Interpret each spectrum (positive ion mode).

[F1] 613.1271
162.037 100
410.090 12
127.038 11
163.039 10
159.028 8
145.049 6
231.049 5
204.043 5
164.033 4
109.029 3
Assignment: Candidate ion formulas, none certain: C26H26N2NaO14+ 0.13. RT = 3.4 min

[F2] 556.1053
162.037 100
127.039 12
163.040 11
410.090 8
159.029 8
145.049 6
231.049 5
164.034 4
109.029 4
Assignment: Candidate ion formulas, none certain: C30H22NO8S+ 0.19. RT = 3.5 min

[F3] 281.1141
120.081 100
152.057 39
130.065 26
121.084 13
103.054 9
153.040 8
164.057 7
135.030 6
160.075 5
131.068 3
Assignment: Low-mass fragments fit 130.065 C9H8N+, 120.081 C8H10N+, 103.054 C8H7+. Often a marker: 130.065 (indole methylene), 120.081 (phenylalanine immonium); isomers are possible. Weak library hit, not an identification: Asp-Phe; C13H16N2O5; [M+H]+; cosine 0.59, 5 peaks. RT = 3.5 min

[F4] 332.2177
173.128 100 C8H17N2O2+
86.097 27 C5H12N+
130.087 10 C6H12NO2+
149.060 9 C9H9O2+
174.131 8
128.108 7 C7H14NO+
112.077 6 C6H10NO+
105.035 5
120.082 4 C8H10N+
182.106 4
132.103 4
201.125 4
129.104 3
87.052 3
225.078 3
243.098 3
Assignment: Tentatively Ser-Ile-Leu, CCC(C)C(NC(=O)C(N)CO)C(=O)NC(CC(C)C)C(=O)O or a related isomer (C15H29N3O5, [M+H]+). (p = 0.51). RT = 3.6 min.
Ranked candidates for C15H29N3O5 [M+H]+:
  Ser-Ile-Ile, CCC(C)C(NC(=O)C(NC(=O)C(N)CO)C(C)CC)C(=O)O (16%)
  Ser-Ile-Leu, CCC(C)C(NC(=O)C(N)CO)C(=O)NC(CC(C)C)C(=O)O (10%)
  Ser-Leu-Leu, CC(C)CC(NC(=O)C(CC(C)C)NC(=O)C(N)CO)C(=O)O (4%)
  Ser-Leu-Ile, CCC(C)C(NC(=O)C(CC(C)C)NC(=O)C(N)CO)C(=O)O (4%)
  not listed (66%)

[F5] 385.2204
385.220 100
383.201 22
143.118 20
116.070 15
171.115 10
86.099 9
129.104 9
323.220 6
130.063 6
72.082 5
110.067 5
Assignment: Low-mass fragments fit 116.070 C5H10NO2+, 72.082 C4H10N+. RT = 3.6 min

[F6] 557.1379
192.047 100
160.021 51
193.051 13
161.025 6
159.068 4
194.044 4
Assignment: Candidate ion formulas, none certain: C24H26N2NaO12+ 0.16. RT = 3.6 min

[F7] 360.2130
201.123 100 C9H17N2O3+
156.102 28 C8H14NO2+
86.097 23 C5H12N+
141.102 16 C7H13N2O+
202.126 11
183.113 8 C9H15N2O2+
184.097 6 C9H14NO3+
132.102 4
88.041 4
200.128 4
138.091 3
166.089 3
Assignment: Tentatively Asp-Leu-Ile, CCC(C)C(NC(=O)C(CC(C)C)NC(=O)C(N)CC(=O)O)C(=O)O or a related isomer (C16H29N3O6, [M+H]+). (p = 0.51). RT = 3.6 min.
Ranked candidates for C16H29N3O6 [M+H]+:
  Asp-Ile-Ile, CCC(C)C(NC(=O)C(NC(=O)C(N)CC(=O)O)C(C)CC)C(=O)O (11%)
  Asp-Leu-Ile, CCC(C)C(NC(=O)C(CC(C)C)NC(=O)C(N)CC(=O)O)C(=O)O (8%)
  Asp-Leu-Leu, CC(C)CC(NC(=O)C(CC(C)C)NC(=O)C(N)CC(=O)O)C(=O)O (7%)
  Asp-Ile-Leu, CCC(C)C(NC(=O)C(N)CC(=O)O)C(=O)NC(CC(C)C)C(=O)O (7%)
  not listed (67%)

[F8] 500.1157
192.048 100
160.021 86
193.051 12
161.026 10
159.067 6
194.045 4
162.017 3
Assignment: Candidate ion formulas, none certain: C22H23NNaO11+ 0.36. RT = 3.7 min

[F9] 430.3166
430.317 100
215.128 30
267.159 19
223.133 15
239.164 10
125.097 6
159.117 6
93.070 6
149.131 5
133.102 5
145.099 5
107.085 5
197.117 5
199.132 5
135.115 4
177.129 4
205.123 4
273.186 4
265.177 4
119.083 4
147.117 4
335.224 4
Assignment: Low-mass fragments fit 159.117 C12H15+, 147.117 C11H15+, 133.102 C10H13+, 93.070 C7H9+. RT = 3.7 min

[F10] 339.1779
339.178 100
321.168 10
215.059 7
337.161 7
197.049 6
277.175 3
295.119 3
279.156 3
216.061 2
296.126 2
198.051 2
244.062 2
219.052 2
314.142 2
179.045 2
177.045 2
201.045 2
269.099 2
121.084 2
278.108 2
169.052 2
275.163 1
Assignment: Tentative composition C16H28NaO6+. RT = 3.8 min

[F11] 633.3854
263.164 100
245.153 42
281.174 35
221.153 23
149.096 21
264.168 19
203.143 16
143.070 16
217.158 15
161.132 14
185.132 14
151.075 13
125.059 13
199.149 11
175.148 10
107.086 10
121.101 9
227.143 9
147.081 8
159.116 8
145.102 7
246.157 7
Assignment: Low-mass fragments fit 145.102 C11H13+, 121.101 C9H13+, 107.086 C8H11+. Candidate ion formulas, none certain: C32H57O12+ 0.29. RT = 3.8 min

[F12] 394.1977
120.081 100 C8H10N+
235.107 94 C12H15N2O3+
130.065 28 C9H8N+
175.087 28 C10H11N2O+
190.088 20 C11H12NO2+
236.108 13
121.085 11
217.096 9 C12H13N2O2+
250.106 8 C13H16NO4+
132.103 8 C6H14NO2+
218.082 7 C12H12NO3+
144.084 5
279.172 5 C15H23N2O3+
88.040 4 C3H6NO2+
201.121 4
231.052 4
200.072 4
86.096 4
131.069 4
172.078 3
116.071 3
Assignment: Ion C19H28N3O6+, likely [M+H]+ of C19H27N3O6; structure open. (p = 0.97). RT = 3.8 min.
Ranked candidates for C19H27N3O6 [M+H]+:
  Asp-Phe-Ile, CCC(C)C(NC(=O)C(Cc1ccccc1)NC(=O)C(N)CC(=O)O)C(=O)O (8%)
  Asp-Phe-Leu, CC(C)CC(NC(=O)C(Cc1ccccc1)NC(=O)C(N)CC(=O)O)C(=O)O (6%)
  not listed (86%)

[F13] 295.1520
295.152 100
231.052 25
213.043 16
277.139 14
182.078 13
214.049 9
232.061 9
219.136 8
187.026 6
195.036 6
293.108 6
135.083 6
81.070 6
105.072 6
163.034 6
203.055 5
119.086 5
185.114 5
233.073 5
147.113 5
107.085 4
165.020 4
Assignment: Low-mass fragments fit 119.086 C9H11+, 81.070 C6H9+. RT = 3.9 min

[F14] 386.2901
386.291 100 C21H40NO5+ (precursor)
211.132 84 C12H19O3+
121.101 23 C9H13+
149.096 17 C10H13O+
187.096 16 C9H15O4+
309.206 16 C18H29O4+
131.085 12 C10H11+
81.071 12 C6H9+
212.137 11
99.045 10 C5H7O2+
125.060 8 C7H9O2+
167.108 8 C10H15O2+
93.071 8 C7H9+
291.194 8 C18H27O3+
119.086 7 C9H11+
133.101 7 C10H13+
139.112 6 C9H15O+
195.137 6 C12H19O2+
107.086 6 C8H11+
135.080 6 C9H11O+
143.068 6
169.087 5 C9H13O3+
Assignment: Tentative composition C21H40NO5+. (p = 0.87). RT = 3.9 min

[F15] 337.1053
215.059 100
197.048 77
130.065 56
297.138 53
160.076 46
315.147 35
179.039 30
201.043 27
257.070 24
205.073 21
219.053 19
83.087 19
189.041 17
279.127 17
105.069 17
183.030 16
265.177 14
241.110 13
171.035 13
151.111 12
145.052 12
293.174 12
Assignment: Low-mass fragments fit 83.087 C6H11+. RT = 4.1 min

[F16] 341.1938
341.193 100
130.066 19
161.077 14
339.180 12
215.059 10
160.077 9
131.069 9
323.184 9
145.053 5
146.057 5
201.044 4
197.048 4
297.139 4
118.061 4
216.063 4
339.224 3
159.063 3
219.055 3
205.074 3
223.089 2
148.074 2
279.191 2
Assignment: Losses from the precursor: H2O to 323.184. Low-mass fragments fit 130.066 C9H8N+. Often a marker: 130.066 (indole methylene); isomers are possible. RT = 4.1 min

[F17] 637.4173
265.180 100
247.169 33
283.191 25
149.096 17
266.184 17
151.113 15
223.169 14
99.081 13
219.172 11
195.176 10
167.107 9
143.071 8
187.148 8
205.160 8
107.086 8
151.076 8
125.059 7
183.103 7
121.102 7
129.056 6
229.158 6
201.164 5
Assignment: Low-mass fragments fit 121.102 C9H13+, 107.086 C8H11+. RT = 4.1 min

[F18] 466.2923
156.077 100 C6H10N3O2+
110.072 76 C5H8N3+
350.209 22
430.268 11 C24H36N3O4+
304.200 9
157.079 8
448.281 7 C24H38N3O5+
351.209 6 C22H27N2O2+
111.075 3
384.271 3
Assignment: Ion C24H40N3O6+, likely [M+H]+ of C24H39N3O6; structure open. Class: Carboxylic acids and derivatives. (p = 0.76). RT = 4.1 min

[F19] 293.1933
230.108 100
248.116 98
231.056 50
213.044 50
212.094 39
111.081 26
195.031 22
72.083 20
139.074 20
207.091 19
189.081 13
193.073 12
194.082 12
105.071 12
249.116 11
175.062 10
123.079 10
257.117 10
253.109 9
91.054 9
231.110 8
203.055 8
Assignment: Low-mass fragments fit 105.071 C8H9+, 91.054 C7H7+. RT = 4.1 min

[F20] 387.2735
205.132 100 C10H18N2NaO+
178.120 21 C9H17NNaO+
211.133 12
206.134 11
385.222 5
121.101 4 C9H13+
149.095 4
311.221 3
196.132 3
Assignment: Tentative composition C20H36N4NaO2+. (p = 0.78). RT = 4.2 min

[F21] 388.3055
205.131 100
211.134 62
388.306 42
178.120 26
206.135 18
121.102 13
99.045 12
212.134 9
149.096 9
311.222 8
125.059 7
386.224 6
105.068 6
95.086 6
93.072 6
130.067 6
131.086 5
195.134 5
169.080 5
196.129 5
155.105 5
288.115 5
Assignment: Low-mass fragments fit 131.086 C10H11+, 121.102 C9H13+, 95.086 C7H11+. Candidate ion formulas, none certain: C21H42NO5+ 0.36. RT = 4.2 min

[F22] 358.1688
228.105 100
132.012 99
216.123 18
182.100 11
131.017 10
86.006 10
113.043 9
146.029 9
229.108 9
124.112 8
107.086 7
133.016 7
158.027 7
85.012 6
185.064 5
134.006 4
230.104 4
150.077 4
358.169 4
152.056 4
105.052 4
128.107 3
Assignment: Candidate ion formulas, none certain: C17H28NO5S+ 0.55. Under C17H28NO5S+: fragments: 230.104 C10H16NO5+, 228.105 C11H18NO2S+, 216.123 C10H18NO4+, 185.064 C9H13O2S+, 182.100 C10H16NS+, 158.027 C6H8NO2S+, 150.077 C5H12NO4+, 134.006 C7H4NS+, 132.012 C4H6NO2S+, 131.017 C5H7O2S+, 124.112 C8H14N+, 113.043 C6H9S+, 107.086 C8H11+, 86.006 C3H4NS+, 85.012 C4H5S+. RT = 4.2 min

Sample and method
Source given for the study: food metagenome
MS platform: maXis
Preparation in this study: Standard ethanol extraction; C18 reversed-phase UHPLC; Bruker maXis Impact Q-TOF, positive polarity LC-MS/MS.
Study design: Global FoodOmics survey of metabolites in many fruits and vegetables, extracted with ethanol. Each run is a different food item, with no experimental treatment groups, plus blanks and a standard mix.
Extract: ethanol
Treatment: raw
Material: cauliflower
Method: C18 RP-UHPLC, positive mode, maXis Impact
Data set: GFOP - Food - Plate12 fruit vegetable
